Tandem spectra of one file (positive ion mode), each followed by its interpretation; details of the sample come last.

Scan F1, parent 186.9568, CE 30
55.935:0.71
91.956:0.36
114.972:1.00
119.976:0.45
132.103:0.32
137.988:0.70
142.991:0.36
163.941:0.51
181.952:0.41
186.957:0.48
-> Likely inorganic or metal-containing ion. RT = 298 s

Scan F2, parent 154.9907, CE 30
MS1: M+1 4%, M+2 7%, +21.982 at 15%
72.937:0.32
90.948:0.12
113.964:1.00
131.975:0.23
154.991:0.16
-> Likely inorganic or metal-containing ion. RT = 300 s

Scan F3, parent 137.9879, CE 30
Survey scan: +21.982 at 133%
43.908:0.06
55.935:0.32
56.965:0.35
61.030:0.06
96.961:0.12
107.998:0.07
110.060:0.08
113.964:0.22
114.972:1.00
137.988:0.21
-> Likely inorganic or metal-containing ion. RT = 302 s

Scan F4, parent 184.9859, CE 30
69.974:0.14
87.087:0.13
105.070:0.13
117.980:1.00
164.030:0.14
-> Likely inorganic or metal-containing ion. A better scan would help confirm this. RT = 298 s

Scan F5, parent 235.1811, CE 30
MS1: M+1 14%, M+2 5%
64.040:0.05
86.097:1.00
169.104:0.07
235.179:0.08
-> Ion C14H23N2O+, likely [M+H]+ of C14H22N2O; structure open. RT = 298 s.
Peak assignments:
86.097: C5H12N+
235.179: C14H23N2O+ precursor

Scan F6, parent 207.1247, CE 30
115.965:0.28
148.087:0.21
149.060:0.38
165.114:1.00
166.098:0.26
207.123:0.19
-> Best ion formula, uncertain: C10H15N4O+. The spectrum may be mixed. RT = 300 s.
Peak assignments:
148.087: C8H10N3+ (C2H5NO lost)
165.114: C8H13N4+ (C2H2O lost)
166.098: C8H12N3O+ (C2H3N lost)
207.123: C10H15N4O+ precursor

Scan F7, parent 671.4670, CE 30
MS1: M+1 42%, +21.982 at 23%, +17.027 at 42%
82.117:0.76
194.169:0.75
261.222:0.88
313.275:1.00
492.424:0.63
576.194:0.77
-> Ion C37H68O8P+, likely [M+H]+ of C37H67O8P; structure open. Much of the strong signal is not assigned to this ion. RT = 303 s

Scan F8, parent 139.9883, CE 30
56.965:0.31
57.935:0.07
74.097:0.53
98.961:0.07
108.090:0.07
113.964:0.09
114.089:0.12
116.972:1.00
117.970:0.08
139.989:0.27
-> Likely inorganic or metal-containing ion. The spectrum may be mixed. RT = 302 s

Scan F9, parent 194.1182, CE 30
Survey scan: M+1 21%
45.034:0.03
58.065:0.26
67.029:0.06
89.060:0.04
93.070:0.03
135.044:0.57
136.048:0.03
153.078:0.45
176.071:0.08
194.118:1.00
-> Ion C11H16NO2+, likely [M+H]+ of C11H15NO2; structure open. RT = 300 s.
Peak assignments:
45.034: C2H5O+
58.065: C3H8N+
93.070: C7H9+
135.044: C8H7O2+ (C3H9N lost)
194.118: C11H16NO2+ precursor

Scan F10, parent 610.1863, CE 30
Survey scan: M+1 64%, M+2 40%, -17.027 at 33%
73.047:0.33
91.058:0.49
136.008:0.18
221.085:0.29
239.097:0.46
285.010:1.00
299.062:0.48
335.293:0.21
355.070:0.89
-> Likely siloxane background ion. RT = 302 s

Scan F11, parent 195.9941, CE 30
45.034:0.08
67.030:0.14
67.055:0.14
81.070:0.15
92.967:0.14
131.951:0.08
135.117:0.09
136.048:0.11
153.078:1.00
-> No formula scored well. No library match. RT = 299 s

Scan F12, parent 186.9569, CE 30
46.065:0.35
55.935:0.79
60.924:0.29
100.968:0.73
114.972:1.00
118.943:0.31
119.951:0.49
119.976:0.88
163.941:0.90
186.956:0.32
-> Likely inorganic or metal-containing ion. RT = 303 s

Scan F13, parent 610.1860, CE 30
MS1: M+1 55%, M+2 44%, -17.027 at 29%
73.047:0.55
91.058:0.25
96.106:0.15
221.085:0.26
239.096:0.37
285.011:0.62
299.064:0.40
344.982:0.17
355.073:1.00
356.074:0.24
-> Likely siloxane background ion. RT = 297 s

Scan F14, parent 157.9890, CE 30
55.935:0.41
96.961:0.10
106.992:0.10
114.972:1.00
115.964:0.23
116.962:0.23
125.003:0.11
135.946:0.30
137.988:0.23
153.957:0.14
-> Likely inorganic or metal-containing ion. RT = 301 s

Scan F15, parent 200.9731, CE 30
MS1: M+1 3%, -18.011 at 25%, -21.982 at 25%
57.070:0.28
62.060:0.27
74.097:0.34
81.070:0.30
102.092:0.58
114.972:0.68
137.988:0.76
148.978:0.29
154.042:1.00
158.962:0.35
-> Neutral losses: C2H2O to 158.962, C3H2O3 to 114.972. No formula scored well. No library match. RT = 303 s

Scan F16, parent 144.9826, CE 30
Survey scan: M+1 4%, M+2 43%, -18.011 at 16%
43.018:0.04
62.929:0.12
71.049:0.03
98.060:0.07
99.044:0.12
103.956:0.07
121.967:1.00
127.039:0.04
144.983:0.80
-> Likely inorganic or metal-containing ion. RT = 298 s

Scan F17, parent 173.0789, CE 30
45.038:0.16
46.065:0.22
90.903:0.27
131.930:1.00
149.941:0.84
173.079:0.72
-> Likely inorganic or metal-containing ion. A better scan would help confirm this. The spectrum may be mixed. RT = 300 s

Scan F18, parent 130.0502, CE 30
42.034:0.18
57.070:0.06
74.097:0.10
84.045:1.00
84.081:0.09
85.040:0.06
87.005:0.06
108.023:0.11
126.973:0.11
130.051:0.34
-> [M+H]+ of C5H7NO3, probably Pyroglutamic acid, O=C1CCC(C(=O)O)N1. Class: Carboxylic acids and derivatives. The spectrum may be mixed. RT = 298 s.
Ranked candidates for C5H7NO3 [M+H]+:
Pyroglutamic acid, O=C1CCC(C(=O)O)N1, p=0.73
other, p=0.27
Peak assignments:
42.034: C2H4N+ (C3H4O3 lost)
84.045: C4H6NO+ (CH2O2 lost)
130.051: C5H8NO3+ precursor

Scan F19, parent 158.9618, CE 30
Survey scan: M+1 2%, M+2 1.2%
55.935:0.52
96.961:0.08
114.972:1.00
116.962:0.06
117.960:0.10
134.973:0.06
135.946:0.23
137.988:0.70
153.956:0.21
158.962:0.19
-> Likely inorganic or metal-containing ion. RT = 301 s

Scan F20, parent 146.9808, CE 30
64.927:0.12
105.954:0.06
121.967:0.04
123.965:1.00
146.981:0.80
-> Likely inorganic or metal-containing ion. RT = 299 s

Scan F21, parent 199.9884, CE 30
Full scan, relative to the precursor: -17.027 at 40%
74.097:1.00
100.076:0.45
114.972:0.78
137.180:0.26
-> Probably not a sample metabolite as such: iron adduct ion, FeC5H8N2O3+. A better scan would help confirm this. RT = 298 s

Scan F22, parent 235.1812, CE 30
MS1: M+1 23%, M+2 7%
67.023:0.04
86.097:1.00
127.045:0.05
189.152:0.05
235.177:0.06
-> Ion C14H23N2O+, likely [M+H]+ of C14H22N2O; structure open. RT = 302 s.
Peak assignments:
86.097: C5H12N+

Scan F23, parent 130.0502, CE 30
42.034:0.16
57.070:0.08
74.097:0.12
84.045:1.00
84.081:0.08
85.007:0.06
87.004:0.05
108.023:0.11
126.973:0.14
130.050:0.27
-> [M+H]+ of C5H7NO3, probably Pyroglutamic acid, O=C1CCC(C(=O)O)N1. Class: Carboxylic acids and derivatives. The spectrum may be mixed. RT = 302 s.
Ranked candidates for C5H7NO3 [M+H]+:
Pyroglutamic acid, O=C1CCC(C(=O)O)N1, p=0.73
other, p=0.27
Peak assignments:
42.034: C2H4N+ (C3H4O3 lost)
84.045: C4H6NO+ (CH2O2 lost)
130.050: C5H8NO3+ precursor

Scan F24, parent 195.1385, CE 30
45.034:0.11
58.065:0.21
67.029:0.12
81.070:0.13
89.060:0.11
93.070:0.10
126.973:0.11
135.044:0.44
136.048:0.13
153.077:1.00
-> Best ion formula, uncertain: C12H19O2+. A better scan would help confirm this. Much of the strong signal is not assigned to this ion. The spectrum may be mixed. RT = 300 s

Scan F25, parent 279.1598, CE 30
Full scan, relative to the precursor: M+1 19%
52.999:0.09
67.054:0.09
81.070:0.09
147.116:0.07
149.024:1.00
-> Ion C16H23O4+, likely [M+H]+ of C16H22O4; structure open. Class: Benzene and substituted derivatives. RT = 299 s.
Ranked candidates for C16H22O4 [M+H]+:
Dibutyl phthalate, CCCCOC(=O)c1ccccc1C(=O)OCCCC, p=0.30
Diisobutyl phthalate, CC(C)COC(=O)c1ccccc1C(=O)OCC(C)C, p=0.04
Octyl hydrogen phthalate, CCCCCCCCOC(=O)c1ccccc1C(=O)O, p=0.04
other, p=0.62
Peak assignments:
67.054: C5H7+
81.070: C6H9+
149.024: C8H5O3+

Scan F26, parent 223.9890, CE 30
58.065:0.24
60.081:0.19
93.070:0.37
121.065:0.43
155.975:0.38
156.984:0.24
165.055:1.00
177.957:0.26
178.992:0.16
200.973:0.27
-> No formula scored well. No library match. The spectrum may be mixed. RT = 299 s

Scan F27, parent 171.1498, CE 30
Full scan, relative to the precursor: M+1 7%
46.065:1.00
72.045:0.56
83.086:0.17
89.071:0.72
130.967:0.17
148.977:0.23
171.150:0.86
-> [M+H]+ of C9H18N2O, probably 3-Cyclohexyl-1,1-dimethylurea, CN(C)C(=O)NC1CCCCC1. Class: Organic carbonic acids and derivatives. RT = 301 s.
Ranked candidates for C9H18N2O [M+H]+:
3-Cyclohexyl-1,1-dimethylurea, CN(C)C(=O)NC1CCCCC1, p=0.90
other, p=0.10
Peak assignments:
46.065: C2H8N+
72.045: C3H6NO+ (C6H13N lost)
83.086: C6H11+ (C3H8N2O lost)
89.071: C3H9N2O+ (C6H10 lost)
171.150: C9H19N2O+ precursor

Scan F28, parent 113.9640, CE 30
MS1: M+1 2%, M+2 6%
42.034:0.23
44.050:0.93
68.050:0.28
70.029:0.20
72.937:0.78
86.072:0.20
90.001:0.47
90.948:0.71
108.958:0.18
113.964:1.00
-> Probably not a sample metabolite as such: iron adduct ion, FeC2H4NO+. RT = 300 s

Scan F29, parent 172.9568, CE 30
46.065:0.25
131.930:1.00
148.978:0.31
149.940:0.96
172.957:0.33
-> Likely inorganic or metal-containing ion. The spectrum may be mixed. RT = 298 s

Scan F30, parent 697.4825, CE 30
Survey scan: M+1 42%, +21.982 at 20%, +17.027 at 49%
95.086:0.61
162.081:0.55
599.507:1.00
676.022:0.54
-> Best ion formula, uncertain: C39H70O8P+. RT = 301 s

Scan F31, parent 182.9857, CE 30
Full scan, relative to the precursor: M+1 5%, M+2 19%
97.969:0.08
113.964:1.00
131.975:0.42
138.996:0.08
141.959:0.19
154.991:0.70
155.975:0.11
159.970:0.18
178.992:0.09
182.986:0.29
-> Likely inorganic or metal-containing ion. RT = 301 s

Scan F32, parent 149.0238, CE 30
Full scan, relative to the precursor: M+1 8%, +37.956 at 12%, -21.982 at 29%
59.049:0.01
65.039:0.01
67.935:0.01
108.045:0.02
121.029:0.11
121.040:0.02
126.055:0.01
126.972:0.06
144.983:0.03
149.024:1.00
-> Composition C8H5O3+; not identified further. RT = 301 s

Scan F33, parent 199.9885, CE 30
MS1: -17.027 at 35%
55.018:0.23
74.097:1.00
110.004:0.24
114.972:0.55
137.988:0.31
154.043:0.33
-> Probably not a sample metabolite as such: iron adduct ion, FeC5H8N2O3+. A better scan would help confirm this. RT = 302 s

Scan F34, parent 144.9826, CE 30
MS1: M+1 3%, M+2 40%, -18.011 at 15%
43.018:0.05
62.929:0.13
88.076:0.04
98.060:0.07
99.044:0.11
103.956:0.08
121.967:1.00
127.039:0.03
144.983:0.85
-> Likely inorganic or metal-containing ion. A better scan would help confirm this. RT = 302 s

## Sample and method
Acquired on: Thermo Orbitrap Exploris 120
Material: sterilized milk culture
Strain: isolate BR2
Treatment: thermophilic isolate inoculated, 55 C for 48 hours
Group: thermophile
Method: positive ion mode
Run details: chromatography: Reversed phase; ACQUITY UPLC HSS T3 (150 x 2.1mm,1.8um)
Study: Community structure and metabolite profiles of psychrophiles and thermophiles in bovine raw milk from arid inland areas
